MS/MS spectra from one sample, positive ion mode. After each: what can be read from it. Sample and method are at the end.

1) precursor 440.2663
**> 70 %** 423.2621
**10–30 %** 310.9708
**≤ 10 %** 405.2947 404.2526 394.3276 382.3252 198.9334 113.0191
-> Best ion formula, uncertain: C20H42NO7S+. Retention time: 694 s.

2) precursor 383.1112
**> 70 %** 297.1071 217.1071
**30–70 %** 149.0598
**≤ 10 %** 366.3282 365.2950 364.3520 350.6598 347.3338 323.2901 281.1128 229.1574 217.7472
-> Tentative formulas, best first: C13H23N2O9S+ (67% of fragment height). Retention time: 720 s.

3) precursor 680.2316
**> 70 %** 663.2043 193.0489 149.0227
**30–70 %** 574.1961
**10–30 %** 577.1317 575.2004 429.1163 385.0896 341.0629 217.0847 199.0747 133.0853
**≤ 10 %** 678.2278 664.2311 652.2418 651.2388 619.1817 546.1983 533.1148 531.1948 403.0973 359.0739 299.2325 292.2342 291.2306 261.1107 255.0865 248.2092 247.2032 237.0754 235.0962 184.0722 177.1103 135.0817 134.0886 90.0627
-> Best ion formula, uncertain: C35H38NO13+. Retention time: 672 s.
Fragment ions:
  663.2043: C35H35O13+ (loss of NH3)
  619.1817: C33H31O12+ (loss of C2H7NO)
  577.1317: C30H25O12+ (loss of C5H13NO)
  575.2004: C28H33NO12+•
  429.1163: C22H21O9+
  385.0896: C20H17O8+
  359.0739: C18H15O8+
  261.1107: C15H17O4+
  255.0865: C12H15O6+
  237.0754: C12H13O5+
  235.0962: C13H15O4+
  217.0847: C13H13O3+
  199.0747: C13H11O2+
  193.0489: C10H9O4+
  149.0227: C8H5O3+
  133.0853: C6H13O3+

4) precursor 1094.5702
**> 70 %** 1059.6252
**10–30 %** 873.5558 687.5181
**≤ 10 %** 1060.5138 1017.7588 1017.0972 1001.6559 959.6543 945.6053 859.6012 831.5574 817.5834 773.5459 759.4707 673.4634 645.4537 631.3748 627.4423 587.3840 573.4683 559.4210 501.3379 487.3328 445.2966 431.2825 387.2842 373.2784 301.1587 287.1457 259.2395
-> Best ion formula, uncertain: C52H88NO23+. Some main peaks are unassigned, so the spectrum may be mixed. Retention time: 672 s.

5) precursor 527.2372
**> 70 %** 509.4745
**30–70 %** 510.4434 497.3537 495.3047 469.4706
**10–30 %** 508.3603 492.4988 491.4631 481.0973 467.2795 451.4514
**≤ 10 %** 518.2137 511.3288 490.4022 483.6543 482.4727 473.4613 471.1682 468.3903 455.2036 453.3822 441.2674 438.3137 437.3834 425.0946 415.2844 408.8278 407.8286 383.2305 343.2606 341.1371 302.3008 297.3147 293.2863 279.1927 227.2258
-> Best ion formula, uncertain: C28H35N2O8+. Another ion of the same compound would help confirm this. Some main peaks are unassigned, so the spectrum may be mixed. Retention time: 716 s.

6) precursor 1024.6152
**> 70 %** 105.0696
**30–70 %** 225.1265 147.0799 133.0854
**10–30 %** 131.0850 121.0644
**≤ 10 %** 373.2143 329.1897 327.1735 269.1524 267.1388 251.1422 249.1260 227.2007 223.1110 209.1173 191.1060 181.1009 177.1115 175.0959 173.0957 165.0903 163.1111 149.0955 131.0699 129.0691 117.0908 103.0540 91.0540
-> Low-mass fragments fit 149.0955 C10H13O+, 133.0854 C6H13O3+, 131.0850 C10H11+, 121.0644 C8H9O+, 105.0696 C8H9+. Commonly read as 133.0854 (polyethylene glycol unit), though other structures fit. Retention time: 727 s.

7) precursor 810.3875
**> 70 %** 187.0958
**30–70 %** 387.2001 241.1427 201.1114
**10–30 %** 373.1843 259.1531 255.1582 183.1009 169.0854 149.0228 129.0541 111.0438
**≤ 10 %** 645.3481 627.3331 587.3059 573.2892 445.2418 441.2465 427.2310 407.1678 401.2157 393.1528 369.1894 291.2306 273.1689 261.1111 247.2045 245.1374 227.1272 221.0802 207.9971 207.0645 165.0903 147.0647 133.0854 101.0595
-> Best ion formula, uncertain: C40H60NO16+. Retention time: 687 s.
Fragment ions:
  573.2892: C28H45O12+
  441.2465: C23H37O8+
  427.2310: C22H35O8+
  387.2001: C19H31O8+
  373.1843: C18H29O8+
  259.1531: C13H23O5+
  255.1582: C14H23O4+
  245.1374: C12H21O5+
  241.1427: C13H21O4+
  227.1272: C12H19O4+
  221.0802: C12H13O4+
  207.0645: C11H11O4+
  201.1114: C10H17O4+
  187.0958: C9H15O4+
  183.1009: C10H15O3+
  169.0854: C9H13O3+
  149.0228: C8H5O3+
  133.0854: C6H13O3+
  129.0541: C6H9O3+
  111.0438: C6H7O2+
  101.0595: C5H9O2+

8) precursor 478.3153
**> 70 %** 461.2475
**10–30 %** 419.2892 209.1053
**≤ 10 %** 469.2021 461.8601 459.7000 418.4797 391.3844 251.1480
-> Composition C27H44NO6+; not identified further. A better scan would help confirm this. Some main peaks are unassigned, so the spectrum may be mixed. Retention time: 717 s.

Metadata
Organism: Homo sapiens
Instrument: LTQ Orbitrap Velos
Time: 0 h
Treatment: icMERS-CoV infection
Material: primary lung fibroblasts
Method: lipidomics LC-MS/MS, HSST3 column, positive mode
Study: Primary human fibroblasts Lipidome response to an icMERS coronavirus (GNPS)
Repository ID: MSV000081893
